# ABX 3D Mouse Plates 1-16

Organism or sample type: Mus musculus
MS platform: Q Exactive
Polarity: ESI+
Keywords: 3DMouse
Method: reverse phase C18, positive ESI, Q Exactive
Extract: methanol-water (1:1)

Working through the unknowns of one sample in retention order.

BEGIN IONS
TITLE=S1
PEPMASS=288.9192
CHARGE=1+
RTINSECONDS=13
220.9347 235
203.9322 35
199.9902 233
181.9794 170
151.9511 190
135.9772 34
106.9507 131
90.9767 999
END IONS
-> Reads as inorganic or metal-containing ion. Estimated probability 0.80.

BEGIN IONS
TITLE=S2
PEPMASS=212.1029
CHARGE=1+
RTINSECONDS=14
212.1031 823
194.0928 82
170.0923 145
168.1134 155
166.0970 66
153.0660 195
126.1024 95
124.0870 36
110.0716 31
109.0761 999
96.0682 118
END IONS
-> Neutral losses: C2H2O to 170.0923, CO2 to 168.1134. Main product ions: 153.0660 C7H9N2O2+, 109.0761 C6H9N2+. Likely N-Acetyl-3-methylhistidine, CC(=O)NC(Cc1cncn1C)C(=O)O (C9H13N3O3, [M+H]+). Likely class: Carboxylic acids and derivatives. Estimated probability 0.71.
Candidates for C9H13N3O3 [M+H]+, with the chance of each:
  N-Acetyl-3-methylhistidine, CC(=O)NC(Cc1cncn1C)C(=O)O (71%)
  N-Acetyl-1-methyl-histidine, CC(=O)NC(Cc1cn(C)cn1)C(=O)O (7%)
  none of these (22%)

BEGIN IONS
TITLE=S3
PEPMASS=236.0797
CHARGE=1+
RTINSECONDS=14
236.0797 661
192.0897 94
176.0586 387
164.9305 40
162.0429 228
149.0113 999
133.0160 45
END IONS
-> Neutral losses: C2H4O2 to 176.0586. [M+K]+ of C9H15N3O2; best candidate, uncertain: Hercynine, C[N+](C)(C)C(Cc1cnc[nH]1)C(=O)[O-]. This ion alone may not settle the call. Estimated probability 0.61.

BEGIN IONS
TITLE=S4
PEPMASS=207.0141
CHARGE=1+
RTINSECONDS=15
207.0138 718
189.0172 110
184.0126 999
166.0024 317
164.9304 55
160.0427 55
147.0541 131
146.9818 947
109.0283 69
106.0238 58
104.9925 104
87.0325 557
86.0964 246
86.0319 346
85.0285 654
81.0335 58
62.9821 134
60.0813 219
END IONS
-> Ion formula probably C5H9KN2NaO3+. This ion alone may not settle the call.

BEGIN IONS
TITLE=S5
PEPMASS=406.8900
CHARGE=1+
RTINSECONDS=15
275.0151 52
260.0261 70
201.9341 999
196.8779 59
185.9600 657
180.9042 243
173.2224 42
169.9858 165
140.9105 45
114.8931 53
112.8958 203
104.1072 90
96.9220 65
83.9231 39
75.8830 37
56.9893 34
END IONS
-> Reads as inorganic or metal-containing ion. Estimated probability 0.65.

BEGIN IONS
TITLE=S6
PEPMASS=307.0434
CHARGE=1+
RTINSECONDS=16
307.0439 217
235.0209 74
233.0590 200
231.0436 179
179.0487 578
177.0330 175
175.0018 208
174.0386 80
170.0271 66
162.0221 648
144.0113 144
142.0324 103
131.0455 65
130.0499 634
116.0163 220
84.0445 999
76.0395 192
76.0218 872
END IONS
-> Neutral losses: C5H8O4 to 175.0018. By mass alone: 130.0499 C5H8NO3+, 84.0445 C4H6NO+, 76.0395 C2H6NO2+. Possible markers: 84.0445 (glutamate or glutamine fragment).

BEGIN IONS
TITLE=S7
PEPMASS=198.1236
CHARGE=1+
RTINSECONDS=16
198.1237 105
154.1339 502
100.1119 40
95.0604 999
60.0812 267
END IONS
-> Neutral losses: CO2 to 154.1339. Peaks explained: 154.1339 C8H16N3+, 95.0604 C5H7N2+. Likely Hercynine, C[N+](C)(C)C(Cc1cnc[nH]1)C(=O)[O-] (C9H15N3O2, [M+H]+). Estimated probability 0.71.
Candidates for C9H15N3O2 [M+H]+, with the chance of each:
  Hercynine, C[N+](C)(C)C(Cc1cnc[nH]1)C(=O)[O-] (71%)
  none of these (29%)

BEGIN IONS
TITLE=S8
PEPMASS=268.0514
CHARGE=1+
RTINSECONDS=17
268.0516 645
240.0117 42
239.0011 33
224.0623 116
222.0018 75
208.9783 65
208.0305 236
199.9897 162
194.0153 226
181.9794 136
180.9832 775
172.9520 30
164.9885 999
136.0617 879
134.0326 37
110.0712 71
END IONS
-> Neutral losses: CO2 to 224.0623, C2H4O2 to 208.0305, C5H8 to 199.9897. Likely Ergothioneine, C[N+](C)(C)C(Cc1cnc([S-])[nH]1)C(=O)O (C9H15N3O2S, [M+K]+). This ion alone may not settle the call. Estimated probability 0.72.

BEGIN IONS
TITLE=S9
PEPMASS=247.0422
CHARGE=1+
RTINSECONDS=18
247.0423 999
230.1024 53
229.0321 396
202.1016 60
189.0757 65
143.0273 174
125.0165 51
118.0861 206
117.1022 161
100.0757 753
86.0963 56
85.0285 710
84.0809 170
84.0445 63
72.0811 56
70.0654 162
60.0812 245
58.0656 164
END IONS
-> Neutral losses: H2O to 229.0321. By mass alone: 85.0285 C4H5O2+, 84.0445 C4H6NO+. Possible markers: 85.0285 (the acylcarnitine marker). Candidate ion formulas, none certain: C5H15N2O5S2+ (88% of fragment height).

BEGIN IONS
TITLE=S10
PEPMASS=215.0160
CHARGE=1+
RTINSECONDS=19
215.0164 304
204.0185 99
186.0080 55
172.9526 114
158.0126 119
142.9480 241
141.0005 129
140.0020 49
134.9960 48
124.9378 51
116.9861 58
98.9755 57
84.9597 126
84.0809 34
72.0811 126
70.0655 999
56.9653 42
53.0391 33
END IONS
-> No confident match or formula.

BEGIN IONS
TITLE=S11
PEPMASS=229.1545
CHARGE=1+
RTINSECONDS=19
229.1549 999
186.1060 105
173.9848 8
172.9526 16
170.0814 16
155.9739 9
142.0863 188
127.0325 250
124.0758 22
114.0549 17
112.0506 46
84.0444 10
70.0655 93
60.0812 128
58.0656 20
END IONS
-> The ion is C11H21N2O3+. A better scan would help confirm this. Estimated probability 0.98.
Candidates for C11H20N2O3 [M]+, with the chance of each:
  Tmap, CC(C(=O)N1CCCC1C(=O)[O-])[N+](C)(C)C (25%)
  none of these (75%)

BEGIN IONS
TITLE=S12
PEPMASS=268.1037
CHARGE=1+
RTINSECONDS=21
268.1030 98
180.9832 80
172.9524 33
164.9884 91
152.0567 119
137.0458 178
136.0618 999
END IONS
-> Neutral losses: C5H8O4 to 136.0618. Fragments: 137.0458 C5H5N4O+, 136.0618 C5H6N5+. Likely Adenosine, Nc1ncnc2c1ncn2C1OC(CO)C(O)C1O (C10H13N5O4, [M+H]+). Estimated probability 0.89.
Candidates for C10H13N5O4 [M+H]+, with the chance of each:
  Adenosine, Nc1ncnc2c1ncn2C1OC(CO)C(O)C1O (89%)
  none of these (11%)

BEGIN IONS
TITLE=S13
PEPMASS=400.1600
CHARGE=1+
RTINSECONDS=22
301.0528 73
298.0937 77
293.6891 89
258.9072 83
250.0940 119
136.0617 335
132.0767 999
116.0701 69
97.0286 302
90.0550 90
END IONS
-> By mass alone: 136.0617 C5H6N5+, 116.0701 C5H10NO2+, 97.0286 C5H5O2+, 90.0550 C3H8NO2+. Possible markers: 136.0617 (protonated adenine).

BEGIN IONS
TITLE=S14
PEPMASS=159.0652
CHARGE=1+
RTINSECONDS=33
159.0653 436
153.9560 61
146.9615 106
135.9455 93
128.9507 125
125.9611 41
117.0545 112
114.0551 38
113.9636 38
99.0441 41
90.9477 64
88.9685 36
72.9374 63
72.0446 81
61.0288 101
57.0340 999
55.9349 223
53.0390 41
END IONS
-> Neutral losses: C2H2O to 117.0545. Fragment formulas: 117.0545 C5H9O3+, 61.0288 C2H5O2+, 57.0340 C3H5O+. Ion formula probably C7H11O4+. May be an in-source fragment. Estimated probability 0.74.

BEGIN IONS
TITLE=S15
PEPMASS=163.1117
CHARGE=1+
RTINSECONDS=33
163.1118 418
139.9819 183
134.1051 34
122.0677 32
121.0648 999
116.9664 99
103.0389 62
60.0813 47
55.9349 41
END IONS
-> Neutral losses: C3H6 to 121.0648. Ion C11H15O+, likely [M+H]+ of C11H14O; structure open. Estimated probability 0.89.
Candidates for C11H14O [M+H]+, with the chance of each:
  4'-Isopropylacetophenone, CC(=O)c1ccc(C(C)C)cc1 (44%)
  none of these (56%)

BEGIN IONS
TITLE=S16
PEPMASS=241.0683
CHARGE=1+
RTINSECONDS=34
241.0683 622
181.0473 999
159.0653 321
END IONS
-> Neutral losses: C2H4O2 to 181.0473. Fragment formulas: 181.0473 C7H10NaO4+, 159.0653 C7H11O4+. [M+Na]+ of C9H14O6; best candidate, uncertain: triacetin, CC(=O)OCC(COC(C)=O)OC(C)=O. Estimated probability 0.69.
Candidates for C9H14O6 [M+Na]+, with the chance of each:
  triacetin, CC(=O)OCC(COC(C)=O)OC(C)=O (69%)
  none of these (31%)

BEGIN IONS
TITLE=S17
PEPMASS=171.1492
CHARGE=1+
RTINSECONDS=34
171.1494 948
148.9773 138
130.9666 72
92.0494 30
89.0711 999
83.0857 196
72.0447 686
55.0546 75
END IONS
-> Main product ions: 89.0711 C3H9N2O+, 72.0447 C3H6NO+. Ion C9H19N2O+, likely [M+H]+ of C9H18N2O; structure open. Estimated probability 0.90.
Candidates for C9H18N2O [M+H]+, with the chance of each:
  3-Cyclohexyl-1,1-dimethylurea, CN(C)C(=O)NC1CCCCC1 (28%)
  none of these (72%)

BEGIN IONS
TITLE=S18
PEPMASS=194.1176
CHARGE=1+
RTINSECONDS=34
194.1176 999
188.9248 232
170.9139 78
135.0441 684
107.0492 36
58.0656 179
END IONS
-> Neutral losses: C3H9N to 135.0441. Peaks explained: 135.0441 C8H7O2+, 58.0656 C3H8N+. Tentatively (4-carboxyphenyl)methyl-trimethylazanium, C[N+](C)(C)Cc1ccc(C(=O)O)cc1 or a related isomer (C11H16NO2, [M]+). Estimated probability 0.52.
Candidates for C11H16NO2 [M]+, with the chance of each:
  (4-carboxyphenyl)methyl-trimethylazanium, C[N+](C)(C)Cc1ccc(C(=O)O)cc1 (43%)
  (3-carboxyphenyl)methyl-trimethylazanium, C[N+](C)(C)Cc1cccc(C(=O)O)c1 (3%)
  none of these (54%)

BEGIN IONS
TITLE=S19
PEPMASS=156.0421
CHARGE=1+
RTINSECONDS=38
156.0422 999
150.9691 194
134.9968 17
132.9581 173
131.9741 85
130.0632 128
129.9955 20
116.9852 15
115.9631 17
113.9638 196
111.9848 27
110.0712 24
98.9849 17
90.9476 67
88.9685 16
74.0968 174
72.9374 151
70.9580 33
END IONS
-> Reads as inorganic or metal-containing ion. A better scan would help confirm this. Estimated probability 0.78.

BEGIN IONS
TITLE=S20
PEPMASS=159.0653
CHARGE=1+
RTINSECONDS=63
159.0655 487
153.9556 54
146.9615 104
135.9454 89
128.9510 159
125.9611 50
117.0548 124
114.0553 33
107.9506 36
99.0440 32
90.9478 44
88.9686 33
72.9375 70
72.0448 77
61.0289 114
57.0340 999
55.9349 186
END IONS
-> Neutral losses: C2H2O to 117.0548. Fragment formulas: 117.0548 C5H9O3+, 57.0340 C3H5O+. Ion formula probably C7H11O4+. May be an in-source fragment. Estimated probability 0.74.

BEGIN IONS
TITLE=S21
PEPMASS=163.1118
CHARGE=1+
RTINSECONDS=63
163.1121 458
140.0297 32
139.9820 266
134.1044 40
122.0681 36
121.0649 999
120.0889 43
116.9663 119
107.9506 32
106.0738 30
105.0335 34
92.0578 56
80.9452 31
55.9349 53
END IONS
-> Neutral losses: C3H6 to 121.0649. Ion C11H15O+, likely [M+H]+ of C11H14O; structure open. Estimated probability 0.89.
Candidates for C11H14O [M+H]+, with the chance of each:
  4'-Isopropylacetophenone, CC(=O)c1ccc(C(C)C)cc1 (44%)
  none of these (56%)

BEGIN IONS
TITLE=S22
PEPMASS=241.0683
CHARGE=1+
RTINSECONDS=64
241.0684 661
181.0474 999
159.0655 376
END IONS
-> Neutral losses: C2H4O2 to 181.0474. Fragment formulas: 181.0474 C7H10NaO4+, 159.0655 C7H11O4+. [M+Na]+ of C9H14O6; best candidate, uncertain: triacetin, CC(=O)OCC(COC(C)=O)OC(C)=O. Likely class: Glycerolipids. Estimated probability 0.69.
Candidates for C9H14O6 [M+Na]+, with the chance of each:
  triacetin, CC(=O)OCC(COC(C)=O)OC(C)=O (69%)
  none of these (31%)

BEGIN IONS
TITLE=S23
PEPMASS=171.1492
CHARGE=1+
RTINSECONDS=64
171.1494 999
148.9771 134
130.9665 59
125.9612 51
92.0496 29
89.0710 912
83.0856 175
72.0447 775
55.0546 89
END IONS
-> Assigned ions: 89.0710 C3H9N2O+, 83.0856 C6H11+, 72.0447 C3H6NO+. Ion C9H19N2O+, likely [M+H]+ of C9H18N2O; structure open. Estimated probability 0.90.
Candidates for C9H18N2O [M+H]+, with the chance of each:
  3-Cyclohexyl-1,1-dimethylurea, CN(C)C(=O)NC1CCCCC1 (28%)
  none of these (72%)

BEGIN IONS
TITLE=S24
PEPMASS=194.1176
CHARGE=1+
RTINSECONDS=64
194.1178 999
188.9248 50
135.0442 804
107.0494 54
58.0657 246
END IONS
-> Neutral losses: C3H9N to 135.0442. Assigned ions: 135.0442 C8H7O2+, 107.0494 C7H7O+, 58.0657 C3H8N+. [M]+ of C11H16NO2; best candidate, uncertain: (4-carboxyphenyl)methyl-trimethylazanium, C[N+](C)(C)Cc1ccc(C(=O)O)cc1. Estimated probability 0.58.
Candidates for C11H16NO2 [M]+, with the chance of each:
  (4-carboxyphenyl)methyl-trimethylazanium, C[N+](C)(C)Cc1ccc(C(=O)O)cc1 (58%)
  (3-carboxyphenyl)methyl-trimethylazanium, C[N+](C)(C)Cc1cccc(C(=O)O)c1 (6%)
  none of these (36%)

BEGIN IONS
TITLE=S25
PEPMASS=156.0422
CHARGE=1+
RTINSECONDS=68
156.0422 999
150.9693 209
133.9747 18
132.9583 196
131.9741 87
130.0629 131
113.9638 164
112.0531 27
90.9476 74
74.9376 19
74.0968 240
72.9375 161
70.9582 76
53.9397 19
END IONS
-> Reads as inorganic or metal-containing ion. A better scan would help confirm this. Estimated probability 0.78.
